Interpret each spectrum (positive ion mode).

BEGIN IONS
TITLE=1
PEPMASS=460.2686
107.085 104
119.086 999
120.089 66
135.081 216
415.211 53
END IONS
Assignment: Formula candidates: C26H38NO6+ 0.68. If C26H38NO6+: main product ions: 415.211 C24H31O6+, 135.081 C9H11O+, 119.086 C9H11+, 107.085 C8H11+. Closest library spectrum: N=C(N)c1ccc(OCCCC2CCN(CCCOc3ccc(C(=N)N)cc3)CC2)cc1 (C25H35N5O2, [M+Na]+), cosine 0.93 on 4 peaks; too weak to name it. Retention 8.8 min.

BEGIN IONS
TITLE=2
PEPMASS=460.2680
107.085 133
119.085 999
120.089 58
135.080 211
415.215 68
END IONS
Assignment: Small ions: 119.085 C9H11+, 107.085 C8H11+. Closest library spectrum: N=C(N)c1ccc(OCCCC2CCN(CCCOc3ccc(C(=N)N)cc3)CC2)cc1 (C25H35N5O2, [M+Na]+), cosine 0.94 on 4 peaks; too weak to name it. Retention 8.8 min.

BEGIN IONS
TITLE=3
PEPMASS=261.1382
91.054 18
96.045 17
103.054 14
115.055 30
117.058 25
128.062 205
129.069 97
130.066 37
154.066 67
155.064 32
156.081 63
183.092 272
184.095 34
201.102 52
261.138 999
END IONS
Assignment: Tentatively 2,5-dibenzylpyrazine, c1ccc(Cc2cnc(Cc3ccccc3)cn2)cc1 or a related isomer (C18H16N2, [M+H]+). Retention 9.0 min.
Peak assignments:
- 91.054 C7H7+
- 103.054 C8H7+
- 115.055 C9H7+
- 128.062 C10H8+•
- 129.069 C10H9+
- 154.066 C11H8N+
- 156.081 C11H10N+
- 183.092 C12H11N2+ (loss of C6H6)
- 261.138 C18H17N2+ (precursor)
Chance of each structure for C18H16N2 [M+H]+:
- 2,5-dibenzylpyrazine, c1ccc(Cc2cnc(Cc3ccccc3)cn2)cc1, p=37%
- 4,6-dibenzylpyrimidine, c1ccc(Cc2cc(Cc3ccccc3)ncn2)cc1, p=4%
- not listed, p=59%

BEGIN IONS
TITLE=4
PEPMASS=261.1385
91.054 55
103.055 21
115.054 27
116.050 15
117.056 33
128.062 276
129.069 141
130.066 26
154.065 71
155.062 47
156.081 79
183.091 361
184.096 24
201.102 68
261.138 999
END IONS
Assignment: Tentatively 2,5-dibenzylpyrazine, c1ccc(Cc2cnc(Cc3ccccc3)cn2)cc1 or a related isomer (C18H16N2, [M+H]+). Retention 9.0 min.
Peak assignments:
- 91.054 C7H7+
- 103.055 C8H7+
- 115.054 C9H7+
- 116.050 C8H6N+
- 128.062 C10H8+•
- 129.069 C10H9+
- 154.065 C11H8N+
- 156.081 C11H10N+
- 183.091 C12H11N2+ (loss of C6H6)
- 261.138 C18H17N2+ (precursor)
Chance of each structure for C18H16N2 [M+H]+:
- 2,5-dibenzylpyrazine, c1ccc(Cc2cnc(Cc3ccccc3)cn2)cc1, p=37%
- 4,6-dibenzylpyrimidine, c1ccc(Cc2cc(Cc3ccccc3)ncn2)cc1, p=4%
- not listed, p=59%

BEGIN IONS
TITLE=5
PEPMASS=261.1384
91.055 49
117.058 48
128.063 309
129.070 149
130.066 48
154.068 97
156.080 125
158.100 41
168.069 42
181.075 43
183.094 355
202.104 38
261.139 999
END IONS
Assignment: Ion formula C18H17N2+; adduct and structure open. This scan alone may not settle the call. Retention 9.1 min.

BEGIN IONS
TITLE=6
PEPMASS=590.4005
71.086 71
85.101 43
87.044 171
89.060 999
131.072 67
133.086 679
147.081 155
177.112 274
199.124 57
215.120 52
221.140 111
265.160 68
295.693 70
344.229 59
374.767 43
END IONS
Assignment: Small ions: 133.086 C6H13O3+, 89.060 C4H9O2+, 87.044 C4H7O2+. Retention 9.5 min.

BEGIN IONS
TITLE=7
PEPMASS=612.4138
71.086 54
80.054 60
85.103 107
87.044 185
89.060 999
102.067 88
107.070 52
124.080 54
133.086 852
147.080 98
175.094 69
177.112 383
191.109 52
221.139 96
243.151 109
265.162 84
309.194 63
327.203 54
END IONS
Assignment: Small ions: 133.086 C6H13O3+, 107.070 C4H11O3+, 89.060 C4H9O2+, 87.044 C4H7O2+, 71.086 C5H11+. Retention 9.5 min.

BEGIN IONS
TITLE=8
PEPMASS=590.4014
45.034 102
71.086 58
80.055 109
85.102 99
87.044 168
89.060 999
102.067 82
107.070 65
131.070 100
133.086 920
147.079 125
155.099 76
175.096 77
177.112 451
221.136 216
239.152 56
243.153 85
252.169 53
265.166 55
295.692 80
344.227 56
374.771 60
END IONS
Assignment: Small ions: 133.086 C6H13O3+, 107.070 C4H11O3+, 89.060 C4H9O2+, 87.044 C4H7O2+, 85.102 C6H13+, 71.086 C5H11+, 45.034 C2H5O+. Retention 9.5 min.

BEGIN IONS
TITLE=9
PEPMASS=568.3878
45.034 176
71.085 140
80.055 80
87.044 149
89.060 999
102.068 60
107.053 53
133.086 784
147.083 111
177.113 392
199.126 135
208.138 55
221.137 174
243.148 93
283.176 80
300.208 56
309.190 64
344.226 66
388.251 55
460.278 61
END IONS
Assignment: Small ions: 133.086 C6H13O3+, 89.060 C4H9O2+, 87.044 C4H7O2+, 71.085 C5H11+, 45.034 C2H5O+. Retention 9.5 min.

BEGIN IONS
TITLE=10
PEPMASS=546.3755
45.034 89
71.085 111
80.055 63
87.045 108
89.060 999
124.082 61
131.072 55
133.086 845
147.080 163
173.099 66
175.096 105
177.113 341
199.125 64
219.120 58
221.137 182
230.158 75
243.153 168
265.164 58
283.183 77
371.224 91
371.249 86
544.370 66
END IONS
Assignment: Small ions: 133.086 C6H13O3+, 89.060 C4H9O2+, 71.085 C5H11+, 45.034 C2H5O+. Retention 9.6 min.

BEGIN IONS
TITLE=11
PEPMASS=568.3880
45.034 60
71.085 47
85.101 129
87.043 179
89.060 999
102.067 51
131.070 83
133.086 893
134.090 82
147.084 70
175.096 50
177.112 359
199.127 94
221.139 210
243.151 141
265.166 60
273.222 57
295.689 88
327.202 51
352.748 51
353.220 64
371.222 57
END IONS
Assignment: Small ions: 133.086 C6H13O3+, 89.060 C4H9O2+, 87.043 C4H7O2+, 85.101 C6H13+, 45.034 C2H5O+. Retention 9.6 min.

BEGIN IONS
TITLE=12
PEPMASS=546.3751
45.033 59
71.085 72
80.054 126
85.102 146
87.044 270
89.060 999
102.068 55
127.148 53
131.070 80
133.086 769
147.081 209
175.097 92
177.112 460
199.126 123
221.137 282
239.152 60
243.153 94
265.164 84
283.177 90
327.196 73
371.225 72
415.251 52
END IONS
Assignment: Small ions: 133.086 C6H13O3+, 127.148 C9H19+, 89.060 C4H9O2+, 87.044 C4H7O2+, 85.102 C6H13+, 71.085 C5H11+, 45.033 C2H5O+. Formula candidates: C27H52N3O8+ 0.15. Retention 9.6 min.

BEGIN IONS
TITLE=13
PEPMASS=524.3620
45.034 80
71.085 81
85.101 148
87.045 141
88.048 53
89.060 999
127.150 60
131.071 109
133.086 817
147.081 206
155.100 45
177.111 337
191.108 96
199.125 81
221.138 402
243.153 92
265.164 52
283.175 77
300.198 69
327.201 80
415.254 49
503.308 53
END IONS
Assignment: Small ions: 133.086 C6H13O3+, 89.060 C4H9O2+, 87.045 C4H7O2+, 85.101 C6H13+, 71.085 C5H11+, 45.034 C2H5O+. Retention 9.6 min.

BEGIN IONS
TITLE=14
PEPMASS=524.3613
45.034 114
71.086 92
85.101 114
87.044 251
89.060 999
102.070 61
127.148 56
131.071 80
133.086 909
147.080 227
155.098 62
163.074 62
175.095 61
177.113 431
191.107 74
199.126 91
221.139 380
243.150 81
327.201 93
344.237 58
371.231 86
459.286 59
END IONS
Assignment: Small ions: 133.086 C6H13O3+, 127.148 C9H19+, 89.060 C4H9O2+, 87.044 C4H7O2+, 85.101 C6H13+, 71.086 C5H11+, 45.034 C2H5O+. Retention 9.6 min.

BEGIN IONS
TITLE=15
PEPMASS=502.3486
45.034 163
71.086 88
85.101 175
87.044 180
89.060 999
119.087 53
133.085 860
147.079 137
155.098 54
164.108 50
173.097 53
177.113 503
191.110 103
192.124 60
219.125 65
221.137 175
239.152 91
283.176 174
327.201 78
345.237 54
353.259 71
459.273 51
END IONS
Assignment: Ion formula probably C25H48N3O7+. This ion alone may not settle the call. Retention 9.6 min.
Peak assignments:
- 45.034 C2H5O+
- 71.086 C5H11+
- 85.101 C6H13+
- 87.044 C4H7O2+
- 147.079 C8H9N3+•
- 164.108 C10H14NO+
- 173.097 C12H13O+
- 192.124 C8H18NO4+
- 283.176 C12H27O7+
- 345.237 C17H33N2O5+
- 353.259 C23H33N2O+

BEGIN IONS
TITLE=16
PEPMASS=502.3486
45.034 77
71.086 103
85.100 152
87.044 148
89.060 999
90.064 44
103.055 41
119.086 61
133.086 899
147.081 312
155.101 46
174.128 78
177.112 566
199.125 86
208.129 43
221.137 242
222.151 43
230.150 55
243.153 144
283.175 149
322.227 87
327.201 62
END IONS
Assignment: Ion formula probably C25H48N3O7+. This ion alone may not settle the call. Retention 9.6 min.
Peak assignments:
- 45.034 C2H5O+
- 71.086 C5H11+
- 85.100 C6H13+
- 87.044 C4H7O2+
- 119.086 C9H11+
- 147.081 C10H11O+
- 174.128 C12H16N+
- 208.129 C7H18N3O4+
- 230.150 C10H20N3O3+
- 283.175 C12H27O7+

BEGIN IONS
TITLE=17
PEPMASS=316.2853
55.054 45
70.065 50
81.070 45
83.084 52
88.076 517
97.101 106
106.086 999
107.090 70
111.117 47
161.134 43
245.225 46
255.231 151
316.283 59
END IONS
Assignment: Likely N,N-bis(2-hydroxyethyl)tetradecanamide, CCCCCCCCCCCCCC(=O)N(CCO)CCO or a close isomer (C18H37NO3, [M+H]+). Likely class: Fatty Acyls. Retention 9.8 min.
Peak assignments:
- 55.054 C4H7+
- 70.065 C4H8N+
- 81.070 C6H9+
- 88.076 C4H10NO+
- 97.101 C7H13+
- 106.086 C4H12NO2+
- 111.117 C8H15+
- 316.283 C18H38NO3+ (precursor)
Chance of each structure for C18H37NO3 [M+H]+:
- N,N-bis(2-hydroxyethyl)tetradecanamide, CCCCCCCCCCCCCC(=O)N(CCO)CCO, p=71%
- not listed, p=29%

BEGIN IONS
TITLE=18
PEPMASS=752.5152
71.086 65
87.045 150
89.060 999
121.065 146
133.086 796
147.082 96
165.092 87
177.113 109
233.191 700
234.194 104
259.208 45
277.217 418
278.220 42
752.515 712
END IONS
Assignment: Tentatively CC(C)(C)CC(C)(C)c1ccc(OCCOCCOCCOCCOCCOCCOCCOCCOCCOCCOCCOCCO)cc1 (C38H70O13, [M+NH4]+). Likely class: Benzene and substituted derivatives. Retention 9.8 min.
Peak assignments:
- 71.086 C5H11+
- 87.045 C4H7O2+
- 89.060 C4H9O2+
- 121.065 C8H9O+
- 133.086 C6H13O3+
- 165.092 C10H13O2+
- 177.113 C8H17O4+
- 233.191 C16H25O+
- 277.217 C18H29O2+
- 752.515 C38H74NO13+ (precursor)
Chance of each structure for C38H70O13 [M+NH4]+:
- CC(C)(C)CC(C)(C)c1ccc(OCCOCCOCCOCCOCCOCCOCCOCCOCCOCCOCCOCCO)cc1, p=58%
- CCCCCCCCc1ccc(OCCOCCOCCOCCOCCOCCOCCOCCOCCOCCOCCOCCO)cc1, p=8%
- not listed, p=34%

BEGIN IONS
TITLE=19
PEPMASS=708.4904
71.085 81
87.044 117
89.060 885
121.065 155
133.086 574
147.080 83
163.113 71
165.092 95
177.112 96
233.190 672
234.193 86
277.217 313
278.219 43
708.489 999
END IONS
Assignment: Tentatively Octoxynol-11, CC(C)(C)CC(C)(C)c1ccc(OCCOCCOCCOCCOCCOCCOCCOCCOCCOCCOCCO)cc1 (C36H66O12, [M+NH4]+). Retention 9.8 min.
Peak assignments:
- 71.085 C5H11+
- 87.044 C4H7O2+
- 89.060 C4H9O2+
- 121.065 C8H9O+
- 133.086 C6H13O3+
- 147.080 C10H11O+
- 165.092 C10H13O2+
- 177.112 C8H17O4+
- 233.190 C16H25O+
- 277.217 C18H29O2+
- 708.489 C36H70NO12+ (precursor)
Chance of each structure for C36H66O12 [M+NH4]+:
- Octoxynol-11, CC(C)(C)CC(C)(C)c1ccc(OCCOCCOCCOCCOCCOCCOCCOCCOCCOCCOCCO)cc1, p=57%
- CCCCCCCCc1ccc(OCCOCCOCCOCCOCCOCCOCCOCCOCCOCCOCCO)cc1, p=8%
- not listed, p=35%

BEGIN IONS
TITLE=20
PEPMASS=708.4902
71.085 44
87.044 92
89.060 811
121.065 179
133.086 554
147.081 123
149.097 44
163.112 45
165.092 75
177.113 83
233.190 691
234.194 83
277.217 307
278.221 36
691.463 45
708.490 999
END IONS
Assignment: Tentatively Octoxynol-11, CC(C)(C)CC(C)(C)c1ccc(OCCOCCOCCOCCOCCOCCOCCOCCOCCOCCOCCO)cc1 (C36H66O12, [M+NH4]+). Retention 9.8 min.
Peak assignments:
- 71.085 C5H11+
- 87.044 C4H7O2+
- 89.060 C4H9O2+
- 121.065 C8H9O+
- 133.086 C6H13O3+
- 147.081 C10H11O+
- 163.112 C11H15O+
- 165.092 C10H13O2+
- 177.113 C8H17O4+
- 233.190 C16H25O+
- 277.217 C18H29O2+
- 691.463 C36H67O12+ (loss of NH3)
- 708.490 C36H70NO12+ (precursor)
Chance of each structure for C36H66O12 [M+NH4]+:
- Octoxynol-11, CC(C)(C)CC(C)(C)c1ccc(OCCOCCOCCOCCOCCOCCOCCOCCOCCOCCOCCO)cc1, p=57%
- CCCCCCCCc1ccc(OCCOCCOCCOCCOCCOCCOCCOCCOCCOCCOCCO)cc1, p=8%
- not listed, p=35%

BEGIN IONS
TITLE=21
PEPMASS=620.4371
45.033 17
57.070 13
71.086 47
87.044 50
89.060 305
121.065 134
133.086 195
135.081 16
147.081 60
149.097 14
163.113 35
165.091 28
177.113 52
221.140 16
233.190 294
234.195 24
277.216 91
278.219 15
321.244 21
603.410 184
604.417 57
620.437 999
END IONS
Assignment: Tentatively Igepal CA, CC(C)(C)CC(C)(C)c1ccc(OCCOCCOCCOCCOCCOCCOCCOCCOCCO)cc1 (C32H58O10, [M+NH4]+). Likely class: Benzene and substituted derivatives. Retention 9.8 min.
Peak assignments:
- 45.033 C2H5O+
- 57.070 C4H9+
- 71.086 C5H11+
- 87.044 C4H7O2+
- 89.060 C4H9O2+
- 121.065 C8H9O+
- 133.086 C6H13O3+
- 147.081 C10H11O+
- 149.097 C10H13O+
- 165.091 C10H13O2+
- 177.113 C8H17O4+
- 233.190 C16H25O+
- 277.216 C18H29O2+
- 603.410 C32H59O10+ (loss of NH3)
- 620.437 C32H62NO10+ (precursor)
Chance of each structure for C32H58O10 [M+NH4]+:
- Igepal CA, CC(C)(C)CC(C)(C)c1ccc(OCCOCCOCCOCCOCCOCCOCCOCCOCCO)cc1, p=57%
- CCCCCCCCc1ccc(OCCOCCOCCOCCOCCOCCOCCOCCOCCO)cc1, p=13%
- not listed, p=30%

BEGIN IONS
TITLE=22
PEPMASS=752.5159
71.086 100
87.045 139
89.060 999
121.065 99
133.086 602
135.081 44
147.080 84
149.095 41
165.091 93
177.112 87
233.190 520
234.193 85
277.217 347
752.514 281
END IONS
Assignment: Likely CC(C)(C)CC(C)(C)c1ccc(OCCOCCOCCOCCOCCOCCOCCOCCOCCOCCOCCOCCO)cc1 (C38H70O13, [M+NH4]+). Likely class: Benzene and substituted derivatives. Retention 9.9 min.
Peak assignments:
- 71.086 C5H11+
- 87.045 C4H7O2+
- 89.060 C4H9O2+
- 121.065 C8H9O+
- 133.086 C6H13O3+
- 135.081 C9H11O+
- 147.080 C10H11O+
- 149.095 C10H13O+
- 165.091 C10H13O2+
- 177.112 C8H17O4+
- 233.190 C16H25O+
- 277.217 C18H29O2+
- 752.514 C38H74NO13+ (precursor)
Chance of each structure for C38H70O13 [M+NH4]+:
- CC(C)(C)CC(C)(C)c1ccc(OCCOCCOCCOCCOCCOCCOCCOCCOCCOCCOCCOCCO)cc1, p=74%
- CCCCCCCCc1ccc(OCCOCCOCCOCCOCCOCCOCCOCCOCCOCCOCCOCCO)cc1, p=4%
- not listed, p=22%

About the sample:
Organism or sample type: Streptomyces sp. BRA-346
Instrument: ESI-qQTOF Impact II
Study design: Streptomyces sp. BRA-346 was grown in four culture media (A1, TSB, TSBY, ISP2) to compare secondary metabolite production. Ethyl acetate extracts were analysed by UPLC-MS/MS, with medium-only controls and DMSO blanks. A1 was grown in two independent batches (C3 and C5).
Medium: A1
Method: positive mode UPLC-MS/MS
Extract: ethyl acetate crude extract
Dataset: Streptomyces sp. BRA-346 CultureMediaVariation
Keywords: Marine Bacteria, Epoxyketone peptides, Proteasome inhibitors, Lipopeptides, Metabolomics, NP3_MS_Workflow
MassIVE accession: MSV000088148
